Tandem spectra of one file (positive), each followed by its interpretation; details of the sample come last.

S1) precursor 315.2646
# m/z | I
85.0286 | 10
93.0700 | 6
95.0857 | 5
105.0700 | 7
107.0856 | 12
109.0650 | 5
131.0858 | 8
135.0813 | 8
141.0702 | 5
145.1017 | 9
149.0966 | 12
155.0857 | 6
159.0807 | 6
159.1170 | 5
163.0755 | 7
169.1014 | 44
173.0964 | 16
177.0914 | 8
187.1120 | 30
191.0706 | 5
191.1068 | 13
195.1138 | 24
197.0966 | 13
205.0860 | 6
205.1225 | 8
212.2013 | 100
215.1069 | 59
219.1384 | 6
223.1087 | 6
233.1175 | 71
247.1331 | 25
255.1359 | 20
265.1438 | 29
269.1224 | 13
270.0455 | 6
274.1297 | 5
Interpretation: Tentative composition C17H35N2O3+. Some main peaks are unassigned, so the spectrum may be mixed. Retention time: 416 s.

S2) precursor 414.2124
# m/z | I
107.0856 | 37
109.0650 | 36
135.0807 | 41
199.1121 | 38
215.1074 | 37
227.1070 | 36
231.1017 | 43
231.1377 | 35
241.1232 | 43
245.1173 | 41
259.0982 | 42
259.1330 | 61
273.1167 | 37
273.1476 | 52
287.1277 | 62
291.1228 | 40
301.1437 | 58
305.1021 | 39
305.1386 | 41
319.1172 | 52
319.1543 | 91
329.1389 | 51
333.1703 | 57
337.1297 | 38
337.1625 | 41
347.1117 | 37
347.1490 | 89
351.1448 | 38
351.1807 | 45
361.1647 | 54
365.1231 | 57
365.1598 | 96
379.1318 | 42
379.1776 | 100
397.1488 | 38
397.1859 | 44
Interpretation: Likely formula C20H28O8 ([M+NH4]+, ion C20H32NO8+). Retention time: 416 s.
Peak formulas, by exact mass: 107.0856 = C8H11+ | 109.0650 = C7H9O+ | 135.0807 = C9H11O+ | 199.1121 = C14H15O+ | 215.1074 = C14H15O2+ | 227.1070 = C15H15O2+ | 231.1377 = C15H19O2+ | 287.1277 = C17H19O4+ | 301.1437 = C18H21O4+ | 305.1386 = C17H21O5+ | 319.1172 = C17H19O6+ | 319.1543 = C18H23O5+ | 329.1389 = C19H21O5+ | 333.1703 = C19H25O5+ | 347.1490 = C19H23O6+ | 351.1448 = C18H23O7+ | 351.1807 = C19H27O6+ | 361.1647 = C20H25O6+ | 365.1598 = C19H25O7+ | 397.1859 = C20H29O8+

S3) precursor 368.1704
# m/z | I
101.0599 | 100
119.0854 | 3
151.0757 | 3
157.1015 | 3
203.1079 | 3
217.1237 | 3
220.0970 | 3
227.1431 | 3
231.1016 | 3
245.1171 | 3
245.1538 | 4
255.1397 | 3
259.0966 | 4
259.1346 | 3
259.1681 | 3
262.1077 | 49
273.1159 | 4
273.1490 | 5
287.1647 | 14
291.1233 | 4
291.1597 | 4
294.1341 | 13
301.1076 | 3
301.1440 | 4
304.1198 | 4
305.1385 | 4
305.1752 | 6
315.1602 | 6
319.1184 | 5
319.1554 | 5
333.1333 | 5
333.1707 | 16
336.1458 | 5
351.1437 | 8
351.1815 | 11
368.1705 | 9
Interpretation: Tentative composition C18H26NO7+. Retention time: 418 s.
Peak formulas, by exact mass: 101.0599 = C5H9O2+ | 262.1077 = C14H16NO4+ | 273.1490 = C17H21O3+ | 291.1233 = C16H19O5+ | 291.1597 = C17H23O4+ | 294.1341 = C15H20NO5+ | 305.1385 = C17H21O5+ | 319.1184 = C17H19O6+ | 333.1333 = C18H21O6+ | 351.1437 = C18H23O7+ | 368.1705 = precursor

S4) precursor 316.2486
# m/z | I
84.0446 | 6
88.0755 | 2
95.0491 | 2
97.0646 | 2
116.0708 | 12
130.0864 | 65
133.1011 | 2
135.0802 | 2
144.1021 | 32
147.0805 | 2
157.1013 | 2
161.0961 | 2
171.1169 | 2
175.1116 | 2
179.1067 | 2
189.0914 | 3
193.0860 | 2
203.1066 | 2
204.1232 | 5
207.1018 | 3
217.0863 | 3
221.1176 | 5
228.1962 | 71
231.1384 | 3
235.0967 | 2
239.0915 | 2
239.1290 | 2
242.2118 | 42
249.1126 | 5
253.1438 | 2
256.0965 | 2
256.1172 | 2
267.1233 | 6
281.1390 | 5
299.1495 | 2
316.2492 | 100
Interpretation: Tentative composition C17H34NO4+. Retention time: 422 s.
Peak formulas, by exact mass: 84.0446 = C4H6NO+ | 116.0708 = C5H10NO2+ | 130.0864 = C6H12NO2+ | 144.1021 = C7H14NO2+ | 204.1232 = C9H18NO4+ | 228.1962 = C13H26NO2+ | 242.2118 = C14H28NO2+ | 316.2492 = precursor

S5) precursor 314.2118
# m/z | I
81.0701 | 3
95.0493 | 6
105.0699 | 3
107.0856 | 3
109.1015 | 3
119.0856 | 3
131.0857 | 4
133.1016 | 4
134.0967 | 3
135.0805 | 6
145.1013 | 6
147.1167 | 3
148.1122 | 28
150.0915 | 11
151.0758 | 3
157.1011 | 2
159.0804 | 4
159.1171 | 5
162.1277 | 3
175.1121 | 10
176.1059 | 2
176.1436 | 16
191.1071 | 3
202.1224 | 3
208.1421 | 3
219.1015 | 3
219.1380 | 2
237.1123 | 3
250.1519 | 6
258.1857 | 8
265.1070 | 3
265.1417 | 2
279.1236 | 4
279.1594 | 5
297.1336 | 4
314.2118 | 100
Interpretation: Tentative composition C20H28NO2+. Retention time: 426 s.
Peak formulas, by exact mass: 81.0701 = C6H9+ | 95.0493 = C6H7O+ | 105.0699 = C8H9+ | 107.0856 = C8H11+ | 109.1015 = C8H13+ | 119.0856 = C9H11+ | 131.0857 = C10H11+ | 133.1016 = C10H13+ | 134.0967 = C9H12N+ | 135.0805 = C9H11O+ | 145.1013 = C11H13+ | 147.1167 = C11H15+ | 148.1122 = C10H14N+ | 150.0915 = C9H12NO+ | 151.0758 = C9H11O2+ | 157.1011 = C12H13+ | 159.0804 = C11H11O+ | 159.1171 = C12H15+ | 162.1277 = C11H16N+ | 175.1121 = C12H15O+ | 176.1436 = C12H18N+ | 191.1071 = C12H15O2+ | 202.1224 = C13H16NO+ | 219.1380 = C14H19O2+ | 258.1857 = C17H24NO+ | 314.2118 = precursor

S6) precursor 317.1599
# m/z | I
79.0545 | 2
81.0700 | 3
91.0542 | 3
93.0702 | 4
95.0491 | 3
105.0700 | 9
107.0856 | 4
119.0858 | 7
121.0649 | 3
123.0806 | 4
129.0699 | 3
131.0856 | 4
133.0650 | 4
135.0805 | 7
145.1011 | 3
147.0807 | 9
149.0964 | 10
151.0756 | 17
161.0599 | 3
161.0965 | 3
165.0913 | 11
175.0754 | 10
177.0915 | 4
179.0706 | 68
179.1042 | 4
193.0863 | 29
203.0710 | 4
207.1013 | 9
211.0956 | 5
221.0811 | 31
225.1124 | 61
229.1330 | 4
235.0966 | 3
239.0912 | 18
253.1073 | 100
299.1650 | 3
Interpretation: Likely formula C15H24O7 ([M+H]+, ion C15H25O7+). Retention time: 428 s.
Peak formulas, by exact mass: 105.0700 = C8H9+ | 119.0858 = C9H11+ | 123.0806 = C8H11O+ | 133.0650 = C9H9O+ | 135.0805 = C9H11O+ | 147.0807 = C10H11O+ | 149.0964 = C10H13O+ | 151.0756 = C9H11O2+ | 165.0913 = C10H13O2+ | 203.0710 = C12H11O3+ | 207.1013 = C12H15O3+ | 221.0811 = C12H13O4+ | 225.1124 = C12H17O4+ | 239.0912 = C12H15O5+ | 253.1073 = C13H17O5+

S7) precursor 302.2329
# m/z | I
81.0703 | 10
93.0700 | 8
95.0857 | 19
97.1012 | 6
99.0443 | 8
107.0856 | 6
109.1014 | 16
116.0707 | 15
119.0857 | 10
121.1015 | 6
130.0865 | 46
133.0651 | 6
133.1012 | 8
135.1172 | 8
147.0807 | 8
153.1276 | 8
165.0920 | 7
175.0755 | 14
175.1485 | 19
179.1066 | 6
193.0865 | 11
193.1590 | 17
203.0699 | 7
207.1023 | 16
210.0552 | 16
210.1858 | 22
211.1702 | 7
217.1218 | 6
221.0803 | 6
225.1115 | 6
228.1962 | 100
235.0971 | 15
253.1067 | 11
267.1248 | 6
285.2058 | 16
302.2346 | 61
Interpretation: Losses from the precursor: NH3 to 285.2058. Tentative formulas, best first: C16H32NO4+ (73% of fragment height). If C16H32NO4+: main product ions: 285.2058 C16H29O4+, 228.1962 C13H26NO2+, 211.1702 C13H23O2+, 210.1858 C13H24NO+, 193.1590 C13H21O+, 175.1485 C13H19+, 165.0920 C10H13O2+, 153.1276 C10H17O+, 147.0807 C10H11O+, 135.1172 C10H15+, 133.1012 C10H13+, 133.0651 C9H9O+, 130.0865 C6H12NO2+, 121.1015 C9H13+, 119.0857 C9H11+, 116.0707 C5H10NO2+, 109.1014 C8H13+, 107.0856 C8H11+, 99.0443 C5H7O2+, 97.1012 C7H13+, 95.0857 C7H11+, 93.0700 C7H9+, 81.0703 C6H9+. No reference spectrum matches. Retention time: 433 s.

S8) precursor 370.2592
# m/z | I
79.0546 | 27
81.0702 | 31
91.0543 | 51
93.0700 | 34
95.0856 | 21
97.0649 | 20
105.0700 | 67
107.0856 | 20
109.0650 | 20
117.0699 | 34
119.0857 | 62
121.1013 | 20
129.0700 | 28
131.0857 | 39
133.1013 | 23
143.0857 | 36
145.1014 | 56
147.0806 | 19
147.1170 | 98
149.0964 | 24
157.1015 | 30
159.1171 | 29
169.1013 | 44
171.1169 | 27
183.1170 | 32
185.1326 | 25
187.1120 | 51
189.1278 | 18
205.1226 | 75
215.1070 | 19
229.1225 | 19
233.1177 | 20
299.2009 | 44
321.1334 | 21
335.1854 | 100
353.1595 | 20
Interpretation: Likely formula C20H32O5 ([M+NH4]+, ion C20H36NO5+). Retention time: 437 s.
Chance of each structure for C20H32O5 [M+NH4]+: PGF3alpha (LMFA03010138), CCC=CCC(O)C=CC1C(O)CC(O)C1CC=CCCCC(=O)O (12%) | none of these (88%)
Peak formulas, by exact mass: 79.0546 = C6H7+ | 81.0702 = C6H9+ | 91.0543 = C7H7+ | 93.0700 = C7H9+ | 95.0856 = C7H11+ | 97.0649 = C6H9O+ | 105.0700 = C8H9+ | 107.0856 = C8H11+ | 109.0650 = C7H9O+ | 117.0699 = C9H9+ | 119.0857 = C9H11+ | 121.1013 = C9H13+ | 129.0700 = C10H9+ | 131.0857 = C10H11+ | 133.1013 = C10H13+ | 143.0857 = C11H11+ | 145.1014 = C11H13+ | 147.0806 = C10H11O+ | 147.1170 = C11H15+ | 149.0964 = C10H13O+ | 157.1015 = C12H13+ | 159.1171 = C12H15+ | 169.1013 = C13H13+ | 171.1169 = C13H15+ | 183.1170 = C14H15+ | 185.1326 = C14H17+ | 187.1120 = C13H15O+ | 189.1278 = C13H17O+ | 299.2009 = C20H27O2+

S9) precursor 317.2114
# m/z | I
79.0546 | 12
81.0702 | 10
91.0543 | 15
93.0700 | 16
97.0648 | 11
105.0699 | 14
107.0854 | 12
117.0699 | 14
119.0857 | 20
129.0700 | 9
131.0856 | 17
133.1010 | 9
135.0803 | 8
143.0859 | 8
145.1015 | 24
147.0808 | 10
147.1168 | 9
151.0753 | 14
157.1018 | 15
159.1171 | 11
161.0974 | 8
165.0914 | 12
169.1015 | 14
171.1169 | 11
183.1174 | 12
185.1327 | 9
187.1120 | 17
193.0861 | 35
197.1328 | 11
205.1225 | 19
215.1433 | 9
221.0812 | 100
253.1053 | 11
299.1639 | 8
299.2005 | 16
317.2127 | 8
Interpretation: Composition C20H29O3+; not identified further. Retention time: 437 s.
Peak formulas, by exact mass: 79.0546 = C6H7+ | 81.0702 = C6H9+ | 91.0543 = C7H7+ | 93.0700 = C7H9+ | 97.0648 = C6H9O+ | 105.0699 = C8H9+ | 107.0854 = C8H11+ | 117.0699 = C9H9+ | 119.0857 = C9H11+ | 129.0700 = C10H9+ | 131.0856 = C10H11+ | 133.1010 = C10H13+ | 135.0803 = C9H11O+ | 143.0859 = C11H11+ | 145.1015 = C11H13+ | 147.0808 = C10H11O+ | 147.1168 = C11H15+ | 151.0753 = C9H11O2+ | 157.1018 = C12H13+ | 159.1171 = C12H15+ | 165.0914 = C10H13O2+ | 169.1015 = C13H13+ | 171.1169 = C13H15+ | 183.1174 = C14H15+ | 185.1327 = C14H17+ | 187.1120 = C13H15O+ | 193.0861 = C11H13O3+ | 197.1328 = C15H17+ | 205.1225 = C13H17O2+ | 215.1433 = C15H19O+ | 299.2005 = C20H27O2+ | 317.2127 = precursor

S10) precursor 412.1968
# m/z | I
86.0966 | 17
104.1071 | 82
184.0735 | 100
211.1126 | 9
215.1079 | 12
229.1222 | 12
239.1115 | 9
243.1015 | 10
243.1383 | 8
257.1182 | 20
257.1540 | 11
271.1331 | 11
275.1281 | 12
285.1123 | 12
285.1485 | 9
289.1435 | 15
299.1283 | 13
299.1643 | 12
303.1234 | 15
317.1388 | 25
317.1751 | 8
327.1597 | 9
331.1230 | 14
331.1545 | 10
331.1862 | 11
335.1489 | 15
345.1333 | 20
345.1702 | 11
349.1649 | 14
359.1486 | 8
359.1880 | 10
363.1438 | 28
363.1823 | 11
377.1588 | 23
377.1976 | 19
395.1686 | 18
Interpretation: Losses from the precursor: H2O + NH3 to 377.1588. Tentative formulas, best first: C20H30NO8+ (82% of fragment height). If C20H30NO8+: assigned ions: 377.1588 C20H25O7+, 363.1438 C19H23O7+, 359.1486 C20H23O6+, 349.1649 C19H25O6+, 345.1333 C19H21O6+, 335.1489 C18H23O6+, 331.1545 C19H23O5+, 317.1751 C19H25O4+, 317.1388 C18H21O5+, 303.1234 C17H19O5+, 299.1643 C19H23O3+, 299.1283 C18H19O4+, 289.1435 C17H21O4+, 285.1485 C18H21O3+, 285.1123 C17H17O4+, 275.1281 C16H19O4+, 271.1331 C17H19O3+, 257.1540 C17H21O2+, 243.1383 C16H19O2+, 229.1222 C15H17O2+, 215.1079 C14H15O2+, 211.1126 C15H15O+. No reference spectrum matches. Retention time: 438 s.

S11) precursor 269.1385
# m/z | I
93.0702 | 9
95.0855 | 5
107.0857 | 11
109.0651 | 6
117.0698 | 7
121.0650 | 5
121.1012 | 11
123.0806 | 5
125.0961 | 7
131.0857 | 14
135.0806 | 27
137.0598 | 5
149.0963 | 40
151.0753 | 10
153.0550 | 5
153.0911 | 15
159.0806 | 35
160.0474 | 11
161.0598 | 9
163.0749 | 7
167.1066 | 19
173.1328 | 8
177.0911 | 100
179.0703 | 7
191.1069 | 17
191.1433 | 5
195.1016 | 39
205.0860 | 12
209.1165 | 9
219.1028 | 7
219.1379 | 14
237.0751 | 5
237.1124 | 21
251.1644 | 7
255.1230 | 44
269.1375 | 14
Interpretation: Likely formula C14H20O5 ([M+H]+, ion C14H21O5+). Retention time: 438 s.
Peak formulas, by exact mass: 93.0702 = C7H9+ | 95.0855 = C7H11+ | 107.0857 = C8H11+ | 109.0651 = C7H9O+ | 117.0698 = C9H9+ | 121.0650 = C8H9O+ | 121.1012 = C9H13+ | 123.0806 = C8H11O+ | 125.0961 = C8H13O+ | 131.0857 = C10H11+ | 135.0806 = C9H11O+ | 137.0598 = C8H9O2+ | 149.0963 = C10H13O+ | 151.0753 = C9H11O2+ | 153.0550 = C8H9O3+ | 153.0911 = C9H13O2+ | 159.0806 = C11H11O+ | 163.0749 = C10H11O2+ | 167.1066 = C10H15O2+ | 173.1328 = C13H17+ | 177.0911 = C11H13O2+ | 179.0703 = C10H11O3+ | 191.1069 = C12H15O2+ | 191.1433 = C13H19O+ | 195.1016 = C11H15O3+ | 205.0860 = C12H13O3+ | 209.1165 = C12H17O3+ | 219.1028 = C13H15O3+ | 237.1124 = C13H17O4+ | 255.1230 = C13H19O5+ | 269.1375 = precursor

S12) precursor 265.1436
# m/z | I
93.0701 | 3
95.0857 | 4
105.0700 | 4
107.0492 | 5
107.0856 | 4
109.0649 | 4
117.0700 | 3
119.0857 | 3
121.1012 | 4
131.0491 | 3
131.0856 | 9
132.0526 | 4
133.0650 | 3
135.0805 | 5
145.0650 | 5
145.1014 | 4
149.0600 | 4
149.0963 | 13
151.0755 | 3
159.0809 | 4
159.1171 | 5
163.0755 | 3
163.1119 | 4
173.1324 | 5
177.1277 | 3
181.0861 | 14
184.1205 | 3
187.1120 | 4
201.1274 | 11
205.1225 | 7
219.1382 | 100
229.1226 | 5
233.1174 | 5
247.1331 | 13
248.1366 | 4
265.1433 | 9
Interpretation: Likely CC(C(=O)O)=C1CCC2(C)CCC(=O)C(C)C2C1=O (C15H20O4, [M+H]+). Retention time: 439 s.
Chance of each structure for C15H20O4 [M+H]+: CC(C(=O)O)=C1CCC2(C)CCC(=O)C(C)C2C1=O (75%) | none of these (25%)
Peak formulas, by exact mass: 105.0700 = C8H9+ | 107.0492 = C7H7O+ | 109.0649 = C7H9O+ | 131.0856 = C10H11+ | 135.0805 = C9H11O+ | 145.0650 = C10H9O+ | 145.1014 = C11H13+ | 149.0963 = C10H13O+ | 159.0809 = C11H11O+ | 159.1171 = C12H15+ | 163.1119 = C11H15O+ | 173.1324 = C13H17+ | 181.0861 = C10H13O3+ | 201.1274 = C14H17O+ | 205.1225 = C13H17O2+ | 219.1382 = C14H19O2+ | 229.1226 = C15H17O2+ | 233.1174 = C14H17O3+ | 247.1331 = C15H19O3+ | 265.1433 = precursor

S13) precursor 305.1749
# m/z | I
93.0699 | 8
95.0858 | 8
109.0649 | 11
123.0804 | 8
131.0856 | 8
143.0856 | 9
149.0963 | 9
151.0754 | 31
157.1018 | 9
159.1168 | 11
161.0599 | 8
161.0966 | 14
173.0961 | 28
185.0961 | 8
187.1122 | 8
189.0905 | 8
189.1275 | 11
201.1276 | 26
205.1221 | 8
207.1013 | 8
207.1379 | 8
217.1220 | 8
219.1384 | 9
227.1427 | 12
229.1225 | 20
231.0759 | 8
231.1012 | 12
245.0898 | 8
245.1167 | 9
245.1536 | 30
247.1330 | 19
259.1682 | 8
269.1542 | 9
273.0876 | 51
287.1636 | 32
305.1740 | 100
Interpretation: Composition C18H25O4+; not identified further. Retention time: 441 s.
Peak formulas, by exact mass: 93.0699 = C7H9+ | 95.0858 = C7H11+ | 109.0649 = C7H9O+ | 123.0804 = C8H11O+ | 131.0856 = C10H11+ | 143.0856 = C11H11+ | 149.0963 = C10H13O+ | 151.0754 = C9H11O2+ | 157.1018 = C12H13+ | 159.1168 = C12H15+ | 161.0599 = C10H9O2+ | 161.0966 = C11H13O+ | 173.0961 = C12H13O+ | 185.0961 = C13H13O+ | 187.1122 = C13H15O+ | 189.0905 = C12H13O2+ | 189.1275 = C13H17O+ | 201.1276 = C14H17O+ | 205.1221 = C13H17O2+ | 207.1013 = C12H15O3+ | 207.1379 = C13H19O2+ | 217.1220 = C14H17O2+ | 219.1384 = C14H19O2+ | 227.1427 = C16H19O+ | 229.1225 = C15H17O2+ | 231.1012 = C14H15O3+ | 245.1167 = C15H17O3+ | 245.1536 = C16H21O2+ | 247.1330 = C15H19O3+ | 269.1542 = C18H21O2+ | 287.1636 = C18H23O3+ | 305.1740 = precursor

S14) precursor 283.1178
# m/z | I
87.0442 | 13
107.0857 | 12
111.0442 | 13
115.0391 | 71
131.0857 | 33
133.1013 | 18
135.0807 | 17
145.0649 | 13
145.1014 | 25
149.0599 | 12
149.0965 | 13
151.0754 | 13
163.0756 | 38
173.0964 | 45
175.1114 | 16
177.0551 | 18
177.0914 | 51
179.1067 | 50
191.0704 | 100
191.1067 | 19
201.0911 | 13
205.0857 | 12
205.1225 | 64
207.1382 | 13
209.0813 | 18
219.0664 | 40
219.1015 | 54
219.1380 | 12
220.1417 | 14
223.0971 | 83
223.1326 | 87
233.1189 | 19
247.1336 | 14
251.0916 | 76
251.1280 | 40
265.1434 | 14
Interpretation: Likely formula C14H18O6 ([M+H]+, ion C14H19O6+). Retention time: 443 s.
Peak formulas, by exact mass: 87.0442 = C4H7O2+ | 107.0857 = C8H11+ | 111.0442 = C6H7O2+ | 115.0391 = C5H7O3+ | 131.0857 = C10H11+ | 133.1013 = C10H13+ | 135.0807 = C9H11O+ | 145.0649 = C10H9O+ | 145.1014 = C11H13+ | 149.0599 = C9H9O2+ | 149.0965 = C10H13O+ | 151.0754 = C9H11O2+ | 163.0756 = C10H11O2+ | 173.0964 = C12H13O+ | 175.1114 = C12H15O+ | 177.0551 = C10H9O3+ | 177.0914 = C11H13O2+ | 179.1067 = C11H15O2+ | 191.0704 = C11H11O3+ | 191.1067 = C12H15O2+ | 201.0911 = C13H13O2+ | 205.0857 = C12H13O3+ | 205.1225 = C13H17O2+ | 209.0813 = C11H13O4+ | 219.0664 = C12H11O4+ | 219.1015 = C13H15O3+ | 223.0971 = C12H15O4+ | 251.0916 = C13H15O5+

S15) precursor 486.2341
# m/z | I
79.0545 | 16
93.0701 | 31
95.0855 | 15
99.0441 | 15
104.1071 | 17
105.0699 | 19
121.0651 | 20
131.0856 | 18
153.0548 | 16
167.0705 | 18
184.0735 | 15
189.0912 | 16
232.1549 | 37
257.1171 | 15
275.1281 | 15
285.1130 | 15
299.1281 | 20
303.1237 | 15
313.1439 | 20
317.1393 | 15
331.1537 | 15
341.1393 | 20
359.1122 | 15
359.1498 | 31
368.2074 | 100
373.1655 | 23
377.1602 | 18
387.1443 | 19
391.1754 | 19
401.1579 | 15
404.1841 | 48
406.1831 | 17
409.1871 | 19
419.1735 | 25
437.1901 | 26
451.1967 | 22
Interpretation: Tentative composition C23H36NO10+. Retention time: 446 s.
Peak formulas, by exact mass: 79.0545 = C6H7+ | 93.0701 = C7H9+ | 95.0855 = C7H11+ | 99.0441 = C5H7O2+ | 104.1071 = C5H14NO+ | 105.0699 = C8H9+ | 121.0651 = C8H9O+ | 131.0856 = C10H11+ | 153.0548 = C8H9O3+ | 167.0705 = C9H11O3+ | 184.0735 = C9H12O4+• | 189.0912 = C12H13O2+ | 232.1549 = C11H22NO4+ | 257.1171 = C16H17O3+ | 275.1281 = C16H19O4+ | 341.1393 = C20H21O5+ | 359.1498 = C20H23O6+ | 368.2074 = C19H30NO6+ | 373.1655 = C21H25O6+ | 377.1602 = C20H25O7+ | 387.1443 = C21H23O7+ | 391.1754 = C21H27O7+ | 404.1841 = C22H28O7+• | 406.1831 = C18H30O10+• | 409.1871 = C21H29O8+ | 451.1967 = C23H31O9+

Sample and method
Source given for the study: Ocean Environmental Samples
Acquired on: Q Exactive
Method: Q Exactive
Data set: 220420 EcoHABMBARI0421 EnvMetabOrbi
MassIVE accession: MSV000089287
